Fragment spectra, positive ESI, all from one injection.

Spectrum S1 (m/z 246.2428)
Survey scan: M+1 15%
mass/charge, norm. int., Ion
246.2427, 100, C14H32NO2+ (precursor)
88.0757, 10, C4H10NO+
70.0652, 7, C4H8N+
106.0863, 7, C4H12NO2+
179.0154, 5, 
228.2322, 5, C14H30NO+
102.0914, 3, C5H12NO+
57.0702, 3, C4H9+
105.0699, 3, 
84.9598, 3, 
184.9565, 2, 
84.0444, 2, 
60.0422, 2, 
225.8963, 2, 
92.0183, 2, 
84.0379, 2, 
171.9306, 2, 
220.0424, 2, 
209.1665, 2, 
-> Composition C14H32NO2+; not identified further. Confidence 0.99. RT = 408 s Energy setting: 40.
Candidates, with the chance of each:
- Myristic acid, CCCCCCCCCCCCCC(=O)O as [M+NH4]+, p=0.30
- 2-[decyl(2-hydroxyethyl)amino]ethanol, CCCCCCCCCCN(CCO)CCO as [M+H]+, p=0.29
- something else, p=0.41

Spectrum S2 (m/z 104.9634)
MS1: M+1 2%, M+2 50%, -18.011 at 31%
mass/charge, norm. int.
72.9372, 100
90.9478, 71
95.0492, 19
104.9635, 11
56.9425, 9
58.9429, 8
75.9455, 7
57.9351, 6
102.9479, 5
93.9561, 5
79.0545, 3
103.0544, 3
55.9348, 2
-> Reads as inorganic or metal-containing ion. Confidence 0.80. RT = 409 s Energy setting: 40.

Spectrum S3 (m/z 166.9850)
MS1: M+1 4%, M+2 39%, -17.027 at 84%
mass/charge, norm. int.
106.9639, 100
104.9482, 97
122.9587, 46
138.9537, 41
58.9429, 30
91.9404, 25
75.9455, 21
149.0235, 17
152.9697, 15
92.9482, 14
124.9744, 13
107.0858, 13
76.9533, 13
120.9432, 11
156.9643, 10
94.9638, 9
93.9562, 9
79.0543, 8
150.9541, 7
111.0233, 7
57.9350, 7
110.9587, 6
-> Reads as inorganic or metal-containing ion. Confidence 0.80. RT = 410 s Energy setting: 40.

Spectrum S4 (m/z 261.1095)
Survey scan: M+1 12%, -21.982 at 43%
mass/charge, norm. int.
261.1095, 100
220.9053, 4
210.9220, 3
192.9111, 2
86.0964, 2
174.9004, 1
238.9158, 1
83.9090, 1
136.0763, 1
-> No confident match or formula. RT = 407 s Energy setting: 40.

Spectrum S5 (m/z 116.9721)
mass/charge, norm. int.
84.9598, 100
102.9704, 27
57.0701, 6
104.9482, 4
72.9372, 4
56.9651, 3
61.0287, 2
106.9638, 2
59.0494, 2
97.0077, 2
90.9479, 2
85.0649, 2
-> Reads as inorganic or metal-containing ion. Confidence 0.80. The spectrum may be mixed. RT = 408 s Energy setting: 40.

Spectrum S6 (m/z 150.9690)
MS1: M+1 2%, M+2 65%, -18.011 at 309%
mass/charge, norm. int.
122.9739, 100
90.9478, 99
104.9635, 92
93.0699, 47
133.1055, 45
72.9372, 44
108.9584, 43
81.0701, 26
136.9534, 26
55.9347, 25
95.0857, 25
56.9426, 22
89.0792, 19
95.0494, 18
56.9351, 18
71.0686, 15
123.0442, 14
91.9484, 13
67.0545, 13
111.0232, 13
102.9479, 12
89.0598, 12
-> Neutral losses: CO to 122.9739, C2H2O to 108.9584, CH2O2 to 104.9635, C2H4O2 to 90.9478. RT = 404 s Energy setting: 40.

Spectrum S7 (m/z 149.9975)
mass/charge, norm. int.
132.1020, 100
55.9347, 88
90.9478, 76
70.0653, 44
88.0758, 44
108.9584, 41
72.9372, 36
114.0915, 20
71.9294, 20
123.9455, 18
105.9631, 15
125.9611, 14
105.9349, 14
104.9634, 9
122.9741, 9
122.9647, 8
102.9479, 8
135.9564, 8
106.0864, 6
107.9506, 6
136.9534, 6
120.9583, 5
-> Reads as inorganic or metal-containing ion. Confidence 0.80. The spectrum may be mixed. RT = 411 s Energy setting: 40.

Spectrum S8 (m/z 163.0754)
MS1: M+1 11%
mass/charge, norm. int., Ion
105.0335, 100, C7H5O+
163.0754, 18, C10H11O2+ (precursor)
95.0492, 9, C6H7O+
135.0443, 2, 
-> Composition C10H11O2+; not identified further. A better scan would help confirm this. Confidence 0.98. RT = 407 s Energy setting: 40.

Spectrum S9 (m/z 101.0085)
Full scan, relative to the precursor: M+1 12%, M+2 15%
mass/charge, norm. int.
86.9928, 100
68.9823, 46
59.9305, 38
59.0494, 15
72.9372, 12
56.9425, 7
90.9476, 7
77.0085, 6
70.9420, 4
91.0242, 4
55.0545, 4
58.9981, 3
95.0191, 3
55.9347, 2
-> Likely magnesium adduct ion: MgC2H5O3+. Confidence 0.97. RT = 408 s Energy setting: 40.

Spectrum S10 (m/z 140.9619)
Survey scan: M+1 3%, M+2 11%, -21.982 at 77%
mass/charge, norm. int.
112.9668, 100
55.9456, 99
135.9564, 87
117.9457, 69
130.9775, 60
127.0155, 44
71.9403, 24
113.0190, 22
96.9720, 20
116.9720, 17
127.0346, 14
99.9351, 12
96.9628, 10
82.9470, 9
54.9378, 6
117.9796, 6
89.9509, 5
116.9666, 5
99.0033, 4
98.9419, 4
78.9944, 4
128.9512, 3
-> Reads as inorganic or metal-containing ion. Confidence 0.80. RT = 406 s Energy setting: 40.

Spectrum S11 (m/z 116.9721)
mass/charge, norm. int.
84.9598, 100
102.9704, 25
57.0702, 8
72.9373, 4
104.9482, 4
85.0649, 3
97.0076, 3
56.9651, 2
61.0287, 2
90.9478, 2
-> Reads as inorganic or metal-containing ion. Confidence 0.80. The spectrum may be mixed. RT = 404 s Energy setting: 40.

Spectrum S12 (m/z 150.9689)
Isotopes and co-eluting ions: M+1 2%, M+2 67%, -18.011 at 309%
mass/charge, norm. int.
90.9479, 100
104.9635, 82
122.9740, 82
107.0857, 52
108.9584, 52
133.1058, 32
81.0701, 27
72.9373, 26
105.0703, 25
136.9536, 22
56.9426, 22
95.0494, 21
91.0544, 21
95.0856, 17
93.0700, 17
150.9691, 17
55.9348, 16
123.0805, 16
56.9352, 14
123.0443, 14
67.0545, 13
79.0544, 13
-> Neutral losses: CO to 122.9740, C2H2O to 108.9584, CH2O2 to 104.9635, C2H4O2 to 90.9479. RT = 408 s Energy setting: 40.

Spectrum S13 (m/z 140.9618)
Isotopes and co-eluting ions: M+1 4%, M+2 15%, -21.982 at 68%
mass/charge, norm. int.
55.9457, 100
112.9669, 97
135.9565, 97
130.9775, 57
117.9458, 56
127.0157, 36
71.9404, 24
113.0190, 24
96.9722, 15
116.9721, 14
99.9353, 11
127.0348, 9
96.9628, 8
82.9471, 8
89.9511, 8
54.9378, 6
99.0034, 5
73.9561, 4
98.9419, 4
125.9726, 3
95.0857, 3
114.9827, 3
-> Reads as inorganic or metal-containing ion. Confidence 0.80. RT = 410 s Energy setting: 40.

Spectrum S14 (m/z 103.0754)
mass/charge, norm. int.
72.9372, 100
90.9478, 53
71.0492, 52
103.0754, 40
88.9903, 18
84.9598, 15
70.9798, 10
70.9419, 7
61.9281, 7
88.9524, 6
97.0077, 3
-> C5H11O2+; most likely C5H10O2 as [M+H]+. No structure assigned. Much of the strong signal is not assigned to this ion. The spectrum may be mixed. RT = 411 s Energy setting: 40.

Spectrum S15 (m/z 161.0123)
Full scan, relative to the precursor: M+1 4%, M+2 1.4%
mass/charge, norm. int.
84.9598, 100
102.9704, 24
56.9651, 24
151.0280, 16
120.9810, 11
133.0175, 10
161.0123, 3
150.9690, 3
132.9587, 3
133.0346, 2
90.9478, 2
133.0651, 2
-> Likely calcium adduct ion: CaC4H9O4+. Confidence 0.79. RT = 410 s Energy setting: 40.

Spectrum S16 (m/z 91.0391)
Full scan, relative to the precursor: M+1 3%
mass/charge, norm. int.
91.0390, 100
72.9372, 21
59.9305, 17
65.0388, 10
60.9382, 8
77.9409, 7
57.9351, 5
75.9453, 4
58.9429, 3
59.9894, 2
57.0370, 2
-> C3H7O3+; most likely C3H6O3 as [M+H]+. No structure assigned. RT = 406 s Energy setting: 40.

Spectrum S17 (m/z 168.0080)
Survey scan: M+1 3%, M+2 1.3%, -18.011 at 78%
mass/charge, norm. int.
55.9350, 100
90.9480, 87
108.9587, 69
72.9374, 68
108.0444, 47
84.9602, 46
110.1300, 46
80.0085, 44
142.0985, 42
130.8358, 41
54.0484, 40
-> Likely iron adduct ion: FeC3H12O4+. A better scan would help confirm this. Confidence 0.91. RT = 409 s Energy setting: 40.

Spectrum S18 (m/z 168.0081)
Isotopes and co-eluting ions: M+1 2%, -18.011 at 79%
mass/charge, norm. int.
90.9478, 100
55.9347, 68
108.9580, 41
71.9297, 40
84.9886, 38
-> Reads as inorganic or metal-containing ion. Confidence 0.80. RT = 404 s Energy setting: 40.

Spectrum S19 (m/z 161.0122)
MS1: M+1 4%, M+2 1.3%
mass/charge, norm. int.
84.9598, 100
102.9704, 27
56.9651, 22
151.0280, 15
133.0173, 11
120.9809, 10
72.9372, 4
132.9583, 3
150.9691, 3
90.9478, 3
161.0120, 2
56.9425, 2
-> Likely calcium adduct ion: CaC4H9O4+. Confidence 0.79. RT = 406 s Energy setting: 40.

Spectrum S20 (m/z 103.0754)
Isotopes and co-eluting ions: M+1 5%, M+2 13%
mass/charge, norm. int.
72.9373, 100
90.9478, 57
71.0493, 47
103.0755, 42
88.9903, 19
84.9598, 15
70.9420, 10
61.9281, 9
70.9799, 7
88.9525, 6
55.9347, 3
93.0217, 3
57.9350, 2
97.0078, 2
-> C5H11O2+; most likely C5H10O2 as [M+H]+. No structure assigned. Much of the strong signal is not assigned to this ion. RT = 408 s Energy setting: 40.

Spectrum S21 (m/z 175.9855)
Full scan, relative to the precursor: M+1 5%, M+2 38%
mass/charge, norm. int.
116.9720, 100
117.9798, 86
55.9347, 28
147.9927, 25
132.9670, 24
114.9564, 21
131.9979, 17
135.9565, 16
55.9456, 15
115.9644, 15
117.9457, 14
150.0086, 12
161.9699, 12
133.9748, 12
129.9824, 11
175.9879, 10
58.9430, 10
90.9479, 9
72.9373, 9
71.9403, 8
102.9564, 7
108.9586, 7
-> Reads as inorganic or metal-containing ion. Confidence 0.80. RT = 411 s Energy setting: 40.

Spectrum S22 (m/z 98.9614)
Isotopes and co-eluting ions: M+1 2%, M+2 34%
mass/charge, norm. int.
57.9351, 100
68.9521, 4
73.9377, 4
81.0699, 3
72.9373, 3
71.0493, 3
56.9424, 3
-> Reads as inorganic or metal-containing ion. Confidence 0.80. RT = 407 s Energy setting: 40.

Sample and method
Organism: Mus musculus
MS platform: Thermo Q Exactive HF hybrid Orbitrap
Time: 2 days
Genotype: wild type
Material: brown adipose tissue
Method: positive mode, BEH C18
Treatment: room temperature control 23 C
Dataset: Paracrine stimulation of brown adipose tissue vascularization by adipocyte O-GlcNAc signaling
